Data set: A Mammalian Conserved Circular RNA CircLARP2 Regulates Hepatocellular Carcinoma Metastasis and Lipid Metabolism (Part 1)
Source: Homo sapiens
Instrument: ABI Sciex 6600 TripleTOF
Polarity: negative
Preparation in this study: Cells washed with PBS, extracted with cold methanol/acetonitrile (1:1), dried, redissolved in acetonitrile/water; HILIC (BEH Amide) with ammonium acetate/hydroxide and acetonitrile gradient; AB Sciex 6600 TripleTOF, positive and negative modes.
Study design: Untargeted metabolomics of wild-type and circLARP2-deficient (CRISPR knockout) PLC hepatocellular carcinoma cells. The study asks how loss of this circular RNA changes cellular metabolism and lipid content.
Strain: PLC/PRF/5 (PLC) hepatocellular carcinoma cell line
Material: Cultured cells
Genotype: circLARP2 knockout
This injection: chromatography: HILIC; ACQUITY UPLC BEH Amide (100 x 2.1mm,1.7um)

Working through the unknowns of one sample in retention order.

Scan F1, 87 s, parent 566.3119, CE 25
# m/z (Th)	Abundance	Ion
80.1143	59
81.0202	69	CH5O4-
253.2186	999	C16H29O2-
278.9143	87
294.8894	113
304.9161	105
506.2943	285
-> Ion C26H49NO10P-, likely [M+HCOO]- of C25H48NO8P; structure open. Likely class: Glycerophospholipids. This scan alone may not settle the call.

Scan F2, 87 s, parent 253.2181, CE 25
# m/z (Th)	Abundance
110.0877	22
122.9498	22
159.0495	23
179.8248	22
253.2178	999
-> Best ion formula, uncertain: C16H29O2-.

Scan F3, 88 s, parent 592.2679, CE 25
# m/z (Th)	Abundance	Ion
196.0380	265
214.0492	82
229.1969	53	C17H25-
283.2444	401	C21H31-
327.1904	56
327.2342	999	C22H31O2-
524.2797	878	C27H43NO7P- loss of CHNaO2
-> A weak lead: LPE 22:6, C27H44NO7P, [M-H+HCOONa]-. Another ion of the same compound would help confirm this.

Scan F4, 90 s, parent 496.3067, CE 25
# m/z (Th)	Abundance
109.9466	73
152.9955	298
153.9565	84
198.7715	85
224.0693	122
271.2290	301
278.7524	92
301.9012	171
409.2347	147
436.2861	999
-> Best ion formula, uncertain: C23H47NO8P-. Another ion of the same compound would help confirm this.

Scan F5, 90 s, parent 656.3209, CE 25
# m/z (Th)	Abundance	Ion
112.9850	999	C2H2NaO4-
146.9211	128
215.9979	221
216.0211	132
304.9142	131
316.8867	115
460.3639	125
548.1763	127
-> Best ion formula, uncertain: C30H52NNaO11P-. Another ion of the same compound would help confirm this.

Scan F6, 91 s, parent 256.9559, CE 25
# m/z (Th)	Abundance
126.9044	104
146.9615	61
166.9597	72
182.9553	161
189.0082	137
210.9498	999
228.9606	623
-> Reads as inorganic or metal-containing ion.

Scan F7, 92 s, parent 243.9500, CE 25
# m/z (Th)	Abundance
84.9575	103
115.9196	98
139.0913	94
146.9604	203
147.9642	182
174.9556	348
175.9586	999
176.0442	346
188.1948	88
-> Reads as inorganic or metal-containing ion.

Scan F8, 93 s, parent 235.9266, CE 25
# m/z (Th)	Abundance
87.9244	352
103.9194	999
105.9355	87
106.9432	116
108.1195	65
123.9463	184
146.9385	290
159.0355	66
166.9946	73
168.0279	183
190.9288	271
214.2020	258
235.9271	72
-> Reads as inorganic or metal-containing ion.
